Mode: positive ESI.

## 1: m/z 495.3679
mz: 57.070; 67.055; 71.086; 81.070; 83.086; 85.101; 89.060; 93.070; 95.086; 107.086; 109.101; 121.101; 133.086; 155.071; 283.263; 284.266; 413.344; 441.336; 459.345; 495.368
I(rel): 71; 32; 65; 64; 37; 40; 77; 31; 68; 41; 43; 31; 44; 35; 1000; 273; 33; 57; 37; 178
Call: Tentative composition C27H52NaO6+. Retention 312 s.
Annotated peaks: 57.070 = C4H9+; 71.086 = C5H11+; 81.070 = C6H9+; 95.086 = C7H11+; 107.086 = C8H11+; 109.101 = C8H13+; 283.263 = C18H35O2+; 495.368 = C27H52NaO6+ (precursor)

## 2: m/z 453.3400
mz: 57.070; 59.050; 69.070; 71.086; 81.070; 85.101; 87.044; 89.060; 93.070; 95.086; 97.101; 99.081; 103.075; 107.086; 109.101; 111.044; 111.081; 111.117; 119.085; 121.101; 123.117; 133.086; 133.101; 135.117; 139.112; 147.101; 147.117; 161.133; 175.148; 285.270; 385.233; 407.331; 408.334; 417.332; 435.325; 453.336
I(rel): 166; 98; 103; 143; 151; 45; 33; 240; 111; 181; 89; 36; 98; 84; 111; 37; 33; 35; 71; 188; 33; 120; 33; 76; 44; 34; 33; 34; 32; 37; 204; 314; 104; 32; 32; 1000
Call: Tentative composition C30H45O3+. This scan alone may not settle the call. Retention 312 s.
Annotated peaks: 57.070 = C4H9+; 59.050 = C3H7O+; 69.070 = C5H9+; 71.086 = C5H11+; 81.070 = C6H9+; 85.101 = C6H13+; 87.044 = C4H7O2+; 93.070 = C7H9+; 95.086 = C7H11+; 97.101 = C7H13+; 99.081 = C6H11O+; 103.075 = C5H11O2+; 107.086 = C8H11+; 109.101 = C8H13+; 111.044 = C6H7O2+; 111.081 = C7H11O+; 111.117 = C8H15+; 119.085 = C9H11+; 123.117 = C9H15+; 133.101 = C10H13+; 135.117 = C10H15+; 139.112 = C9H15O+; 147.101 = C7H15O3+; 147.117 = C11H15+; 161.133 = C12H17+; 175.148 = C13H19+; 407.331 = C29H43O+ (loss of CH2O2); 435.325 = C30H43O2+ (loss of H2O); 453.336 = C30H45O3+ (precursor)

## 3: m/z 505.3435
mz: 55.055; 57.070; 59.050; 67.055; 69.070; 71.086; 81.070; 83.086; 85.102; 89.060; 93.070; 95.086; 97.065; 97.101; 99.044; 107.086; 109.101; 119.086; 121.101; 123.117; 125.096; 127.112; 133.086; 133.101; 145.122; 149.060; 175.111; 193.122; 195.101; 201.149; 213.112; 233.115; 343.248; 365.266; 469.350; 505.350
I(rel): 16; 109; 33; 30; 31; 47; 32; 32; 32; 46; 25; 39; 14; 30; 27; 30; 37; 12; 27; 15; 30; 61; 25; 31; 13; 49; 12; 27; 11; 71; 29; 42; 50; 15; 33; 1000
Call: Small ions: 133.101 C10H13+, 123.117 C9H15+, 119.086 C9H11+, 109.101 C8H13+, 107.086 C8H11+, 97.101 C7H13+, 95.086 C7H11+, 93.070 C7H9+, 89.060 C4H9O2+, 85.102 C6H13+, 83.086 C6H11+, 81.070 C6H9+, 71.086 C5H11+, 69.070 C5H9+, 67.055 C5H7+, 59.050 C3H7O+, 57.070 C4H9+, 55.055 C4H7+. Retention 313 s.

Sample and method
Sample origin: Homo sapiens
MS platform: Q Exactive
Run details: material: arm skin swab; time: day 3; method: C18 reverse phase, positive ESI, Q Exactive; extract: ethanol-water (9:1)
Repository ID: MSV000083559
